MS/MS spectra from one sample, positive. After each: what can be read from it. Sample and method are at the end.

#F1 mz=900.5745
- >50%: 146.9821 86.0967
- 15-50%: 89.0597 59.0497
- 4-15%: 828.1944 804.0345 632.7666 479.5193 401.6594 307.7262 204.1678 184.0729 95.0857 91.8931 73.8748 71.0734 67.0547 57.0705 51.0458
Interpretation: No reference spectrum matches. No formula scored well. By mass alone: 95.0857 C7H11+, 89.0597 C4H9O2+, 86.0967 C5H12N+, 59.0497 C3H7O+, 57.0705 C4H9+. Retention 6.8 min.

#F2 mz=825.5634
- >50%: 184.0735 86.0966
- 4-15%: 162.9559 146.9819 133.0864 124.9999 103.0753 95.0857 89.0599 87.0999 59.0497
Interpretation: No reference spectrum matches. No formula scored well. By mass alone: 133.0864 C6H13O3+, 103.0753 C5H11O2+, 89.0599 C4H9O2+, 86.0966 C5H12N+, 59.0497 C3H7O+. Retention 6.8 min.

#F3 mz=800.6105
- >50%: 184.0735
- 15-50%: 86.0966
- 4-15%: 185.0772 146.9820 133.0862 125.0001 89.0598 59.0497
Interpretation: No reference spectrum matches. No formula scored well. By mass alone: 133.0862 C6H13O3+, 89.0598 C4H9O2+, 86.0966 C5H12N+, 59.0497 C3H7O+. Retention 6.8 min.

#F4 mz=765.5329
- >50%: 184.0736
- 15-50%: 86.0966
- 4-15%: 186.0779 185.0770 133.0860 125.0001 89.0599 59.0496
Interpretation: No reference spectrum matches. No formula scored well. By mass alone: 133.0860 C6H13O3+, 89.0599 C4H9O2+, 86.0966 C5H12N+, 59.0496 C3H7O+. Retention 8.2 min.

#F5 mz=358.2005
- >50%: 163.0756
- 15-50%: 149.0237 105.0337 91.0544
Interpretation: Assigned ions: 163.0756 C10H11O2+, 149.0237 C8H5O3+, 105.0337 C7H5O+, 91.0544 C7H7+. Tentative composition C21H28NO4+. (p = 0.75). Retention 5.6 min.

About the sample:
Organism: Mus musculus
Acquired on: Q Exactive
Method: C18 positive mode DDA Q Exactive
Material: serum
Data set: Maternal Infant Mouse Antibiotics
Tags: antibiotics, milk
